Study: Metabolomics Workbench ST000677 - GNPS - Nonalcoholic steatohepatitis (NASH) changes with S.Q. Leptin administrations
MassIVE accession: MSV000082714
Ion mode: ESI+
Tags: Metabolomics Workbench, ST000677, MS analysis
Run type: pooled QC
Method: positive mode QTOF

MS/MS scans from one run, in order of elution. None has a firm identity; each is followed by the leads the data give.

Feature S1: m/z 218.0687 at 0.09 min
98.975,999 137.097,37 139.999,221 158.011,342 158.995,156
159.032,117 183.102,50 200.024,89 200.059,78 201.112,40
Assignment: Likely calcium adduct ion: CaC7H16NO4+.

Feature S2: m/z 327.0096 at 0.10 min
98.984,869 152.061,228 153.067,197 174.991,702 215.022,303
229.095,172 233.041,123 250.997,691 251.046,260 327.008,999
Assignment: Ion formula probably C9H19Cl3O4P+. The call may need more than this one scan.
Ranked candidates for C9H18Cl3O4P [M+H]+: Tris(1-chloro-2-propyl)phosphate, CC(CCl)OP(=O)(OC(C)CCl)OC(C)CCl (0.19); none of these (0.81)

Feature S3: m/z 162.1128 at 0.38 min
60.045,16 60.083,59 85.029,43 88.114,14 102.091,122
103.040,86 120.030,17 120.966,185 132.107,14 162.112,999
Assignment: The ion is C7H16NO3+.

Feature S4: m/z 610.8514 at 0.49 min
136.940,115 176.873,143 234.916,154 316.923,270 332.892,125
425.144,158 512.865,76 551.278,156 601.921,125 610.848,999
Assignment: Likely inorganic or metal-containing ion. This scan alone may not settle the call.

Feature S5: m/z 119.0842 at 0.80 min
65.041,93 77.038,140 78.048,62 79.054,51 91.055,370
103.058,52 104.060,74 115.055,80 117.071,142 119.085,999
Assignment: Neutral losses: C3H6 to 77.038. Fragments with one fitting formula: 117.071 C9H9+, 91.055 C7H7+, 79.054 C6H7+. Possible markers: 91.055 (benzyl or tropylium). Formula: undetermined. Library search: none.

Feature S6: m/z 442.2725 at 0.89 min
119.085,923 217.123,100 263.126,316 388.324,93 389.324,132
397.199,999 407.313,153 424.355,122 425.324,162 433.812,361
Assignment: Fragments with one fitting formula: 119.085 C9H11+. Formula: undetermined. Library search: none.

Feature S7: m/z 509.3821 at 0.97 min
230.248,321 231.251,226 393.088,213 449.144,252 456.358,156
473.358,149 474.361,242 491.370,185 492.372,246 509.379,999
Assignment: Neutral losses: H2O to 491.370, 2 H2O to 473.358. Formula: undetermined. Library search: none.

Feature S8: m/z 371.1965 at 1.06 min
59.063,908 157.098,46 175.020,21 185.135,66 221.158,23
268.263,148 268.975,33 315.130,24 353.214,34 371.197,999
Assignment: Ion formula probably C21H27N2O4+. This ion alone may not settle the call. Much of the strong signal is not assigned to this ion.

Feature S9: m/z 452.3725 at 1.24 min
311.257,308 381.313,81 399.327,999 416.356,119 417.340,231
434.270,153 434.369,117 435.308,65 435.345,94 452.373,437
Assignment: Ion C27H50NO4+, likely [M+NH4]+ of C27H46O4; structure open. Class: Steroids and steroid derivatives. This scan alone may not settle the call.
Assigned peaks: m/z 452.373 C27H50NO4+ (precursor); m/z 435.345 C27H47O4+ (loss of NH3); m/z 399.327 C27H43O2+ (loss of 2 H2O + NH3); m/z 381.313 C27H41O+ (loss of H9NO3); m/z 311.257 C19H35O3+ (loss of C8H15NO)
Ranked candidates for C27H46O4 [M+NH4]+: 3beta,7beta-Dihydroxy-5beta-cholestan-26-oic acid, CC(CCCC(C)C1CCC2C3C(O)CC4CC(O)CCC4(C)C3CCC12C)C(=O)O (0.17); none of these (0.83)

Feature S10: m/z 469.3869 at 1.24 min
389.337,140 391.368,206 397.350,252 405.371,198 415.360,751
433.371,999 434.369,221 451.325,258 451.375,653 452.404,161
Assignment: Neutral losses: H2O to 451.375, CH2O2 + H2O to 405.371. Formula: undetermined. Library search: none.

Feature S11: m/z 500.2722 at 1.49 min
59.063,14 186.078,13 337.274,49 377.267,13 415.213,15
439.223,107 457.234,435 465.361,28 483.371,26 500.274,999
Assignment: A weak lead: LPE 18:2, C23H44NO7P, [M+Na]+.
Assigned peaks: m/z 500.274 C23H44NNaO7P+ (precursor); m/z 457.234 C21H39NaO7P+ (loss of C2H5N); m/z 439.223 C21H37NaO6P+ (loss of C2H7NO); m/z 337.274 C21H37O3+ (loss of C2H7NNaO4P)

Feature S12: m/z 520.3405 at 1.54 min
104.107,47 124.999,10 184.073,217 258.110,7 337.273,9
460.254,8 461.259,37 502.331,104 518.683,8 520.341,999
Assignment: A weak lead: LPC 18:2, C26H50NO7P, [M+H]+.
Assigned peaks: m/z 520.341 C26H51NO7P+ (precursor); m/z 502.331 C26H49NO6P+ (loss of H2O); m/z 337.273 C21H37O3+ (loss of C5H14NO4P); m/z 184.073 C5H15NO4P+; m/z 124.999 C2H6O4P+; m/z 104.107 C5H14NO+

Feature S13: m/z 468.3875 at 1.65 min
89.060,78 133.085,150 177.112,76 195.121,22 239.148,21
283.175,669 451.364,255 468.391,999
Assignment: Ion C24H54NO7+, likely [M+NH4]+ of C24H50O7; structure open. Class: Organooxygen compounds. This scan alone may not settle the call.
Assigned peaks: m/z 468.391 C24H54NO7+ (precursor); m/z 451.364 C24H51O7+ (loss of NH3); m/z 283.175 C12H27O7+ (loss of C12H27N)
Ranked candidates for C24H50O7 [M+NH4]+: Hexaethylene glycol monododecyl ether, CCCCCCCCCCCCOCCOCCOCCOCCOCCOCCO (0.36); CCCCCCCCCCC(C)OCCOCCOCCOCCOCCOCCO (in silico) (0.03); CCCCCCCC(CCCC)OCCOCCOCCOCCOCCOCCO (0.03); none of these (0.58)

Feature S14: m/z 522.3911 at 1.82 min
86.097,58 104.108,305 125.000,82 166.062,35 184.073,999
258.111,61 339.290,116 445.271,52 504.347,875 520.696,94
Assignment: A weak lead: LPC O-19:1, C27H56NO6P, [M+H]+.
Assigned peaks: m/z 339.290 C21H39O3+ (loss of C6H18NO3P); m/z 184.073 C5H15NO4P+; m/z 125.000 C2H6O4P+; m/z 104.108 C5H14NO+

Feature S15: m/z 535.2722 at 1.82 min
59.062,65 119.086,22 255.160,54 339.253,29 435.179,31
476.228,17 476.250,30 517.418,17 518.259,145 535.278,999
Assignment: Fragments with one fitting formula: 119.086 C9H11+. Formula: undetermined. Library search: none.

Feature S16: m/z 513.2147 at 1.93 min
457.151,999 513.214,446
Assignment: Neutral losses: C4H8 to 457.151. Candidate ion formulas, none certain: C28H33O9+ 0.29. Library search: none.

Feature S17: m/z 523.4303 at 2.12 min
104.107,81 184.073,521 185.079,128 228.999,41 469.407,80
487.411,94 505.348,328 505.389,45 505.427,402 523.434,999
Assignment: Fragments with one fitting formula: 104.107 C5H14NO+. Possible markers: 104.107 (choline). Formula: undetermined. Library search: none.

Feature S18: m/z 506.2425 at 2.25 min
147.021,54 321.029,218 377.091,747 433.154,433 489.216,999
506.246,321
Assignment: Ion C23H42NO7P2+, likely [M+NH4]+ of C23H38O7P2; structure open.
Assigned peaks: m/z 506.246 C23H42NO7P2+ (precursor); m/z 489.216 C23H39O7P2+ (loss of NH3); m/z 433.154 C19H31O7P2+ (loss of C4H11N); m/z 377.091 C15H23O7P2+ (loss of C8H19N); m/z 321.029 C11H15O7P2+ (loss of C12H27N); m/z 147.021 C5H8O3P+
Ranked candidates for C23H38O7P2 [M+NH4]+: CC(C)(C)c1cc(C(C)(C)C)c(OP2OCC3(CO2)COP(=O)(O)OC3)c(C(C)(C)C)c1 (in silico) (0.18); none of these (0.82)

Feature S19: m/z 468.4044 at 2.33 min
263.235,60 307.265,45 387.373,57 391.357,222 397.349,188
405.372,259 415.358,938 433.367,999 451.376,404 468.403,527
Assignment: Neutral losses: NH3 to 451.376. Candidate ion formulas, none certain: C28H54NO4+ 0.72. Under C28H54NO4+: fragments: 451.376 C28H51O4+, 433.367 C28H49O3+, 415.358 C28H47O2+, 405.372 C27H49O2+, 391.357 C26H47O2+, 263.235 C18H31O+. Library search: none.

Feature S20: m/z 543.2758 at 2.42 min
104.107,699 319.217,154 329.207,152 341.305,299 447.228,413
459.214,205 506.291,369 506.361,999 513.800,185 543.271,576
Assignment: Fragments with one fitting formula: 104.107 C5H14NO+. Possible markers: 104.107 (choline). Formula: undetermined. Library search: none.

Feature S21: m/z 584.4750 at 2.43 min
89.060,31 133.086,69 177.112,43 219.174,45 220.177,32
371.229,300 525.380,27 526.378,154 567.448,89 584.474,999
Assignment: [M+NH4]+ of C30H62O9; a weak lead is CCCCCCCCCCCCCCOCCOCCOCCOCCOCCOCCOCCOCCO or something close to it.
Assigned peaks: m/z 584.474 C30H66NO9+ (precursor); m/z 567.448 C30H63O9+ (loss of NH3); m/z 371.229 C16H35O9+; m/z 219.174 C15H23O+; m/z 177.112 C8H17O4+; m/z 133.086 C6H13O3+; m/z 89.060 C4H9O2+
Ranked candidates for C30H62O9 [M+NH4]+: CCCCCCCCCCCCCCOCCOCCOCCOCCOCCOCCOCCOCCO (0.39); CCCCCCCCCCCCC(C)OCCOCCOCCOCCOCCOCCOCCOCCO (in silico) (0.05); none of these (0.56)

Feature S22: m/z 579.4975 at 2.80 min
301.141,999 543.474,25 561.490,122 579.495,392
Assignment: Candidate ion formulas, none certain: C36H67O5+ 0.81. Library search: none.

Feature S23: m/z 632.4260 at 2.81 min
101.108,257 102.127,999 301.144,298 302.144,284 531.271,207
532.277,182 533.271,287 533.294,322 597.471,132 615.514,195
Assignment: Fragments with one fitting formula: 102.127 C6H16N+, 101.108 C5H13N2+. Formula: undetermined. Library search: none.

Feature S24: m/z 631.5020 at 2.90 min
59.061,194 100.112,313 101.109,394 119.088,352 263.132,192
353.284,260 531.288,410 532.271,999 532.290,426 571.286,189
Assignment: Fragments with one fitting formula: 100.112 C6H14N+, 59.061 C2H7N2+. Formula: undetermined. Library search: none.

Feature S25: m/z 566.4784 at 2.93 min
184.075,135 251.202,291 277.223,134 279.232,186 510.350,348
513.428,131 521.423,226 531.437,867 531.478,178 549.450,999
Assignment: Ion formula probably C34H64NO5+.
Assigned peaks: m/z 549.450 C34H61O5+ (loss of NH3); m/z 531.437 C34H59O4+ (loss of H2O + NH3); m/z 521.423 C32H57O5+ (loss of C2H7N); m/z 513.428 C34H57O3+ (loss of 2 H2O + NH3); m/z 279.232 C18H31O2+; m/z 251.202 C16H27O2+; m/z 184.075 C12H10NO+

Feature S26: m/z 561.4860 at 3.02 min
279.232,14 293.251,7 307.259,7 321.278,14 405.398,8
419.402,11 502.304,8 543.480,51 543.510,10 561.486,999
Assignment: Candidate ion formulas, none certain: C36H65O4+ 0.13. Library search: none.

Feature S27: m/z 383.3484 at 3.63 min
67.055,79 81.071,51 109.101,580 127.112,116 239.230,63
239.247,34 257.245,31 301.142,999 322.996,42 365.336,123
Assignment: Neutral losses: H2O to 365.336. Fragments with one fitting formula: 109.101 C8H13+, 67.055 C5H7+. Formula: undetermined. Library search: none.

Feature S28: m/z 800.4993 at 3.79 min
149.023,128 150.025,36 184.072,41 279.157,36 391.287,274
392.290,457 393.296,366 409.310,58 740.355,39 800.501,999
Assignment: Formula: undetermined. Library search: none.

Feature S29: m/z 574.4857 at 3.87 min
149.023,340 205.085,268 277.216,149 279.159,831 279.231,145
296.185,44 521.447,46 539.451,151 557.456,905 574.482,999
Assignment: Ion formula probably C36H64NO4+.
Assigned peaks: m/z 574.482 C36H64NO4+ (precursor); m/z 557.456 C36H61O4+ (loss of NH3); m/z 296.185 C16H26NO4+; m/z 279.231 C18H31O2+; m/z 279.159 C16H23O4+; m/z 277.216 C18H29O2+; m/z 205.085 C12H13O3+; m/z 149.023 C8H5O3+

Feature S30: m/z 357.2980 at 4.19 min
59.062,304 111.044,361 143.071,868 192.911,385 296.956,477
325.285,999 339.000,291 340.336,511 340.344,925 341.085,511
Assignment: Fragments with one fitting formula: 143.071 C7H11O3+. Formula: undetermined. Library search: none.

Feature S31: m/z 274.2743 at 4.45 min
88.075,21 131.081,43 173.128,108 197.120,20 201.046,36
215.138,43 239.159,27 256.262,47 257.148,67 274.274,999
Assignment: Neutral losses: H2O to 256.262. Fragments with one fitting formula: 88.075 C4H10NO+. Formula: undetermined. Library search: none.

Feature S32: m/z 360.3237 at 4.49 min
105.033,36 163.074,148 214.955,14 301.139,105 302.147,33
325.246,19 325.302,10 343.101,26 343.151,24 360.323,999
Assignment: Ion formula probably C22H43NNaO+. This ion alone may not settle the call.

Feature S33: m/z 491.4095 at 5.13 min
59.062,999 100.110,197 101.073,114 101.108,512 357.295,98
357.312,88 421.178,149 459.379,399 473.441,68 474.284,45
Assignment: Neutral losses: CH4O to 459.379. Fragments with one fitting formula: 101.108 C5H13N2+. Formula: undetermined. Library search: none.

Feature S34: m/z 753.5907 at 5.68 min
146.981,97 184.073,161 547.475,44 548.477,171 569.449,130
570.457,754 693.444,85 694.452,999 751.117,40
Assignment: Ion formula probably C43H82N2O6P+.
